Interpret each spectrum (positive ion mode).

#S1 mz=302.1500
{"productMz": [70.065,75.056,86.097,114.055,116.071,130.065,132.081,132.102,143.118,144.081,144.122,144.139,159.092,160.095,170.060,171.076,171.113,172.075,257.129,285.123,286.127,302.152], "intensity": [27,9,29,24,22,10,21,8,58,15,6,5,100,9,25,6,10,7,6,47,10,8], "assignment": ["C4H8N+","C2H7N2O+","C5H12N+","C5H8NO2+","C5H10NO2+","C9H8N+","C9H10N+","C6H14NO2+","C7H15N2O+","C10H10N+","","","C10H11N2+","","C11H8NO+","C7H11N2O3+","C8H15N2O2+","C11H10NO+","C15H17N2O2+","C16H17N2O3+","","C16H20N3O3+ precursor"]}
Result: Likely trp-pro, NC(Cc1c[nH]c2ccccc12)C(=O)N1CCCC1C(=O)O or a close isomer (C16H19N3O3, [M+H]+). Confidence 0.80. Observed at 2.5 min.
Chance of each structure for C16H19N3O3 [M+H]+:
trp-pro, NC(Cc1c[nH]c2ccccc12)C(=O)N1CCCC1C(=O)O: 80%
none of these: 20%

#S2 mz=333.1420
{"productMz": [81.070,98.096,219.026,316.115,317.119,333.142], "intensity": [10,35,35,83,14,100], "assignment": ["C6H9+","C6H12N+","C9H6F3O3+","C15H17F3NO3+","","C15H20F3N2O3+ precursor"]}
Result: Tentatively Flecainide meta-O-dealkylated, O=C(NCC1CCCCN1)c1cc(O)ccc1OCC(F)(F)F (C15H19F3N2O3, [M+H]+). Confidence 0.68. Observed at 2.6 min.
Chance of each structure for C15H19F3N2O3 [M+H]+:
Flecainide meta-O-dealkylated, O=C(NCC1CCCCN1)c1cc(O)ccc1OCC(F)(F)F: 68%
none of these: 32%

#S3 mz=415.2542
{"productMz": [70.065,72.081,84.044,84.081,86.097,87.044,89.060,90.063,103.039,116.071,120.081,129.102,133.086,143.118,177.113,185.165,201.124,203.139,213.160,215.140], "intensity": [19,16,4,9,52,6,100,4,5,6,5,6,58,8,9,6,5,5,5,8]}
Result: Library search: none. Formula: undetermined. Fragments with one fitting formula: 143.118 C7H15N2O+, 133.086 C6H13O3+, 129.102 C6H13N2O+, 120.081 C8H10N+, 116.071 C5H10NO2+, 89.060 C4H9O2+, 87.044 C4H7O2+, 86.097 C5H12N+, 84.081 C5H10N+, 72.081 C4H10N+, 70.065 C4H8N+. Commonly read as 133.086 (polyethylene glycol unit), 89.060 (polyethylene glycol unit), 86.097 (leucine or isoleucine immonium), though other structures fit. Observed at 2.5 min.

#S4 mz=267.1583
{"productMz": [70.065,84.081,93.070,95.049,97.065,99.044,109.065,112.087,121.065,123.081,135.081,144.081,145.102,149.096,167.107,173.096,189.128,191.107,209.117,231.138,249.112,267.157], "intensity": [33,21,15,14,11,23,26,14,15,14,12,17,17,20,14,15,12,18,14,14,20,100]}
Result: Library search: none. Formula: undetermined. Losses from the precursor: 2 H2O to 231.138. Fragments with one fitting formula: 167.107 C10H15O2+, 149.096 C10H13O+, 145.102 C11H13+, 144.081 C10H10N+, 135.081 C9H11O+, 123.081 C8H11O+, 121.065 C8H9O+, 112.087 C5H10N3+, 109.065 C7H9O+, 99.044 C5H7O2+, 97.065 C6H9O+, 95.049 C6H7O+, 93.070 C7H9+, 84.081 C5H10N+, 70.065 C4H8N+. Commonly read as 84.081 (lysine or pipecolate immonium), 70.065 (proline immonium), though other structures fit. Observed at 2.4 min.

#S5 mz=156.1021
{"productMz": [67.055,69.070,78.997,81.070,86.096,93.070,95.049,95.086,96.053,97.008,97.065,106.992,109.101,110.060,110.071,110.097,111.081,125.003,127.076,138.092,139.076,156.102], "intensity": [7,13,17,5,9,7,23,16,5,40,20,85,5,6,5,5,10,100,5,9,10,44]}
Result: Ion formula C8H14NO2+; adduct and structure open. Some main peaks are unassigned, so the spectrum may be mixed. Observed at 2.5 min.

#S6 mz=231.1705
{"productMz": [55.055,62.060,72.081,73.084,86.097,87.100,132.102,179.107,196.134,197.118,214.144,215.128,231.170], "intensity": [4,4,100,5,58,4,6,6,11,7,25,4,6], "assignment": ["C4H7+","C2H8NO+","C4H10N+","","C5H12N+","","C6H14NO2+","","C11H18NO2+","","C11H20NO3+","","C11H23N2O3+ precursor"]}
Result: Ion C11H23N2O3+, likely [M+H]+ of C11H22N2O3; structure open. Confidence 0.98. Observed at 2.5 min.
Chance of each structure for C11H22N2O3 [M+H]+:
Valylleucine, CC(C)CC(NC(=O)C(N)C(C)C)C(=O)O: 17%
ValylIsoleucine, CCC(C)C(NC(=O)C(N)C(C)C)C(=O)O: 11%
none of these: 72%

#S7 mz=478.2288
{"productMz": [69.034,70.065,85.029,86.097,87.044,89.060,97.029,107.049,115.039,127.039,131.050,133.050,145.050,149.060,149.096,150.076,173.060,173.096,191.107,203.071,215.107,245.117], "intensity": [38,10,31,11,44,11,63,71,100,10,8,65,11,35,34,14,10,16,11,12,10,13], "assignment": ["C4H5O+","","C4H5O2+","","C4H7O2+","C4H9O2+","C5H5O2+","C7H7O+","C5H7O3+","C6H7O3+","C9H7O+","C5H9O4+","C6H9O4+","C9H9O2+","C10H13O+","C5H12NO4+","C11H9O2+","C12H13O+","C12H15O2+","C12H11O3+","C14H15O2+","C15H17O3+"]}
Result: Tentatively CC(CCc1ccc(O)cc1)OC1OC(COC2OCC(O)(CO)C2O)C(O)C(O)C1O or a related isomer (C21H32O11, [M+NH4]+). Confidence 0.62. Observed at 2.5 min.
Chance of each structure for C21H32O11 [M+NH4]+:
CC(CCc1ccc(O)cc1)OC1OC(COC2OCC(O)(CO)C2O)C(O)C(O)C1O: 62%
CC(CCc1ccc(O)cc1)OC1OC(COC2OC(CO)C(O)C2O)C(O)C(O)C1O: 6%
CC(CCc1ccc(O)cc1)OC1OC(COC2OCC(O)C(O)C2O)C(O)C(O)C1O: 3%
none of these: 29%

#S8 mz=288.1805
{"productMz": [84.081,93.070,99.044,101.060,107.049,107.086,109.101,126.091,128.071,156.066,174.076,195.113,207.138,209.154,229.097,230.105,233.153,235.133,251.164,253.144,271.107,288.181], "intensity": [13,7,8,15,7,7,8,7,100,64,63,13,15,9,14,9,8,8,18,7,19,19], "assignment": ["C5H10N+","C7H9+","C5H7O2+","C5H9O2+","C7H7O+","C8H11+","C8H13+","C7H12NO+","C6H10NO2+","C7H10NO3+","C7H12NO4+","","C13H19O2+","C13H21O2+","","","","C14H19O3+","","C14H21O4+","","C14H26NO5+ precursor"]}
Result: Ion formula C14H26NO5+; adduct and structure open. This scan alone may not settle the call. Confidence 0.93. Observed at 2.7 min.
Chance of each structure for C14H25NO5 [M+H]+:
CC(C)(C)OC(=O)N1CCCC(C(=O)OCCCO)C1 (in silico): 11%
COCCOC(=O)C1CCCN(C(=O)OC(C)(C)C)C1 (in silico): 5%
none of these: 84%

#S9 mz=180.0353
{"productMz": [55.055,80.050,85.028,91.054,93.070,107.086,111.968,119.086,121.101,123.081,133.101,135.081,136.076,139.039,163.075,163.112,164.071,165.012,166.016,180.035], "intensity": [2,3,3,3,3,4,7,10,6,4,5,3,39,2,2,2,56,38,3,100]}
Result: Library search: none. Formula: undetermined. Observed at 2.7 min.

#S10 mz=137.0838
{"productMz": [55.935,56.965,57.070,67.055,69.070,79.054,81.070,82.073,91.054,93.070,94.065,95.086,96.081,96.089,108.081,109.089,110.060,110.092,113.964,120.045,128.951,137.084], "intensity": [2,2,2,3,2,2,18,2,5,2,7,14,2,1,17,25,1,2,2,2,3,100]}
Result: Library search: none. Formula: undetermined. Losses from the precursor: CO to 109.089. Fragments with one fitting formula: 110.060 C6H8NO+, 108.081 C7H10N+, 96.081 C6H10N+, 95.086 C7H11+, 94.065 C6H8N+, 93.070 C7H9+, 91.054 C7H7+, 81.070 C6H9+, 79.054 C6H7+, 69.070 C5H9+, 67.055 C5H7+, 57.070 C4H9+. Commonly read as 91.054 (benzyl or tropylium), though other structures fit. Observed at 2.7 min.

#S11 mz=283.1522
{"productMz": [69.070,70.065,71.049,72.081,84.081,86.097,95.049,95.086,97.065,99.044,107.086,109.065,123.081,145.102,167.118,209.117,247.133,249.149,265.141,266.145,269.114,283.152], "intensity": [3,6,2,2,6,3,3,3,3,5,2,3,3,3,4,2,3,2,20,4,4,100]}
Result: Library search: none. Candidate ion formulas, none certain: C11H19N6O3+ (78% of fragment height). Losses from the precursor: H2O to 265.141. Fragments with one fitting formula: 167.118 C9H15N2O+, 145.102 C11H13+, 107.086 C8H11+, 99.044 C5H7O2+, 97.065 C6H9O+, 95.086 C7H11+, 95.049 C6H7O+, 86.097 C5H12N+, 84.081 C5H10N+, 72.081 C4H10N+, 71.049 C4H7O+, 70.065 C4H8N+, 69.070 C5H9+. Commonly read as 86.097 (leucine or isoleucine immonium), 84.081 (lysine or pipecolate immonium), 70.065 (proline immonium), though other structures fit. Observed at 2.4 min.

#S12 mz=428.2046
{"productMz": [60.081,70.065,72.081,84.081,86.097,104.107,105.110,116.071,120.081,125.000,184.074,185.077,215.139,428.205], "intensity": [6,20,10,11,33,100,6,6,4,6,99,4,8,14], "assignment": ["C3H10N+","C4H8N+","C4H10N+","C5H10N+","C5H12N+","C5H14NO+","","C5H10NO2+","C8H10N+","C2H6O4P+","C5H15NO4P+","","","C17H35NO9P+ precursor"]}
Result: Likely the lipid LPC 9:1;O2 (C17H34NO9P, [M+H]+). Confidence 0.76. Observed at 2.6 min.

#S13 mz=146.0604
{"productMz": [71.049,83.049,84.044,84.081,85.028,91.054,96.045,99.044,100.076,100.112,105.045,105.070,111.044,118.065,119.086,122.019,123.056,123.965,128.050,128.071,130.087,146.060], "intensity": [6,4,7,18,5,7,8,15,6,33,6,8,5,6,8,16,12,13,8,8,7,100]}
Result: Best ion formula, uncertain: C9H8NO+. Some main peaks are unassigned, so the spectrum may be mixed. Observed at 2.4 min.

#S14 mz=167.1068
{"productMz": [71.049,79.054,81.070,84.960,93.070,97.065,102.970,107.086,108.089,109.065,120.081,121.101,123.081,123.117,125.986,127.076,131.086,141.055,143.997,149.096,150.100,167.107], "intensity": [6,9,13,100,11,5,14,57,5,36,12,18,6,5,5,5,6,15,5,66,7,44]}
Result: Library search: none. Formula: undetermined. Losses from the precursor: H2O to 149.096, CH2O2 to 121.101, C2H4O2 to 107.086. Fragments with one fitting formula: 149.096 C10H13O+, 127.076 C7H11O2+, 123.081 C8H11O+, 121.101 C9H13+, 120.081 C8H10N+, 109.065 C7H9O+, 107.086 C8H11+, 97.065 C6H9O+, 93.070 C7H9+, 81.070 C6H9+, 79.054 C6H7+, 71.049 C4H7O+. Observed at 2.6 min.

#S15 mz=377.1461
{"productMz": [57.034,69.034,70.065,72.081,81.034,86.096,99.044,116.071,120.081,137.084,149.071,154.086,165.012,168.048,169.072,211.054,233.165,243.088,244.091,358.086,359.090,377.146], "intensity": [7,15,10,6,7,11,11,10,6,7,12,8,7,20,14,7,8,100,13,8,7,84], "assignment": ["C3H5O+","C4H5O+","C4H8N+","C4H10N+","C5H5O+","C5H12N+","C5H7O2+","C5H10NO2+","C8H10N+","","C8H9N2O+","C8H12NO2+","","","C6H9N4O2+","","C14H21N2O+","C12H11N4O2+ (*n1c2nc(=O)[nH]c(=O)c-2nc2cc(C)c(C)cc21)","","","","C17H21N4O6+ precursor"]}
Result: [M+H]+ of C17H20N4O6, probably Riboflavin, Cc1cc2nc3c(=O)[nH]c(=O)nc-3n(CC(O)C(O)C(O)CO)c2cc1C. Confidence 0.78. Observed at 2.4 min.
Chance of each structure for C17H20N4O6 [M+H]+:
Riboflavin, Cc1cc2nc3c(=O)[nH]c(=O)nc-3n(CC(O)C(O)C(O)CO)c2cc1C: 78%
Cc1cc2nc(-c3nnco3)c(=O)n(CC(O)C(O)C(O)CO)c2cc1C: 5%
Cc1cc2nc3[nH]c(=O)n(CC(O)C(O)C(O)CO)c(=O)c3nc2cc1C: 5%
Cc1cccc2c1nc1c(=O)n(C)c(=O)nc-1n2CC(O)C(O)C(O)CO: 5%
none of these: 7%

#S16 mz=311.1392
{"productMz": [107.049,130.065,131.069,141.066,146.060,188.071,189.074,200.071,205.097,234.091,294.112,295.116], "intensity": [34,100,10,10,7,34,5,4,8,17,24,5], "assignment": ["C7H7O+","C9H8N+","","C6H9N2O2+","C9H8NO+","C11H10NO2+","","C12H10NO2+","C11H13N2O2+","C16H12NO+","C18H16NO3+",""]}
Result: Tentatively O=C(O)C(Cc1c[nH]c2ccccc12)NCc1ccc(O)cc1 or a related isomer (C18H18N2O3, [M+H]+). Confidence 0.52. Observed at 2.6 min.
Chance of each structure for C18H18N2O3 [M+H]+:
O=C(O)C(Cc1c[nH]c2ccccc12)NCc1ccc(O)cc1: 31%
none of these: 69%

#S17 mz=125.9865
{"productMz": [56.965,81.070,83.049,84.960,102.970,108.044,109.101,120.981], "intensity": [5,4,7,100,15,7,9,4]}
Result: Reads as calcium adduct ion (CaC3H4NO2+). Confidence 0.79. Observed at 2.6 min.

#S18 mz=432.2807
{"productMz": [87.044,89.060,90.063,133.086,134.089,177.112,415.254], "intensity": [5,100,4,60,5,16,10], "assignment": ["C4H7O2+","C4H9O2+ (*CCOCCO)","","C6H13O3+ (*CCOCCOCCO)","","C8H17O4+ (*CCOCCOCCOCCO)","C18H39O10+"]}
Result: [M+NH4]+ of C18H38O10, probably Nonaethylene glycol, OCCOCCOCCOCCOCCOCCOCCOCCOCCO. Confidence 0.88. Observed at 2.5 min.
Chance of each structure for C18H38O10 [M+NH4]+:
Nonaethylene glycol, OCCOCCOCCOCCOCCOCCOCCOCCOCCO: 88%
none of these: 12%

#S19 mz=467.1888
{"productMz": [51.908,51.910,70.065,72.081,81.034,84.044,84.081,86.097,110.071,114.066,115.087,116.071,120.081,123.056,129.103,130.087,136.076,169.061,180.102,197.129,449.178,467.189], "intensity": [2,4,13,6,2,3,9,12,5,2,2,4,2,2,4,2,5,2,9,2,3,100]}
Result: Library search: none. Candidate ion formulas, none certain: C19H27N6O8+ (91% of fragment height). If right, neutral C19H26N6O8, [M+H]+. Under C19H27N6O8+: fragments: 449.178 C19H25N6O7+, 197.129 C10H17N2O2+, 180.102 C10H14NO2+, 169.061 C7H9N2O3+, 136.076 C8H10NO+, 130.087 C6H12NO2+, 129.103 C6H13N2O+, 123.056 C6H7N2O+, 120.081 C8H10N+, 116.071 C5H10NO2+, 115.087 C5H11N2O+, 114.066 C4H8N3O+, 110.071 C5H8N3+, 86.097 C5H12N+, 84.081 C5H10N+, 84.044 C4H6NO+, 81.034 C5H5O+, 72.081 C4H10N+, 70.065 C4H8N+. Losses from the precursor: H2O to 449.178. Observed at 2.5 min.

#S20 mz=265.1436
{"productMz": [95.049,100.076,105.070,107.049,111.044,119.086,131.086,133.065,145.101,147.081,155.107,159.081,159.117,175.076,187.112,189.091,193.086,199.112,201.128,211.112,247.133,265.143], "intensity": [13,73,16,9,44,16,11,13,16,24,9,14,18,36,14,12,51,9,8,10,12,100], "assignment": ["C6H7O+","","C8H9+","C7H7O+","C6H7O2+","C9H11+","C10H11+","C9H9O+","C11H13+","C10H11O+","C9H15O2+","C11H11O+","C12H15+","C11H11O2+","C13H15O+","C12H13O2+","C11H13O3+","C14H15O+","C14H17O+","C15H15O+","C15H19O3+","C15H21O4+ precursor"]}
Result: Ion formula C15H21O4+; adduct and structure open. Confidence 1.00. Observed at 2.5 min.

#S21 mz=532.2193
{"productMz": [70.065,72.081,84.081,86.096,89.023,116.071,120.081,129.102,143.034,143.118,155.070,219.081,231.065,237.090,265.086,275.092,276.095,297.113,325.108,473.144,474.147,532.217], "intensity": [21,11,23,45,18,10,8,12,10,14,7,10,13,10,18,45,7,8,12,100,29,11], "assignment": ["C4H8N+","C4H10N+","C5H10N+","C5H12N+","C3H5O3+","C5H10NO2+","C8H10N+","","C6H7O4+","","C8H11O3+","C16H11O+","C13H11O4+","C16H13O2+","C17H13O3+","C15H15O5+","","C18H17O4+","C19H17O5+","C24H25O10+","","C27H34NO10+ precursor"]}
Result: Best ion formula, uncertain: C27H34NO10+. This scan alone may not settle the call. Confidence 0.57. Observed at 2.5 min.

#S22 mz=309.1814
{"productMz": [70.065,72.081,74.024,81.034,84.081,86.097,96.044,112.076,116.071,120.081,123.044,125.096,130.087,132.102,166.087,173.052,178.086,191.070,196.097,275.091,292.154,309.181], "intensity": [6,3,7,4,12,25,43,6,4,7,6,6,11,7,5,4,4,5,6,4,4,100], "assignment": ["C4H8N+","C4H10N+","C2H4NO2+","C5H5O+","C5H10N+","C5H12N+","C5H6NO+","C6H10NO+","C5H10NO2+","C8H10N+","C7H7O2+","C8H13O+","C6H12NO2+","C6H14NO2+","C9H12NO2+","","C10H12NO2+","C11H11O3+","C10H14NO3+","","C16H22NO4+","C16H25N2O4+ precursor"]}
Result: Best ion formula, uncertain: C16H25N2O4+. This scan alone may not settle the call. Confidence 0.68. Observed at 2.6 min.

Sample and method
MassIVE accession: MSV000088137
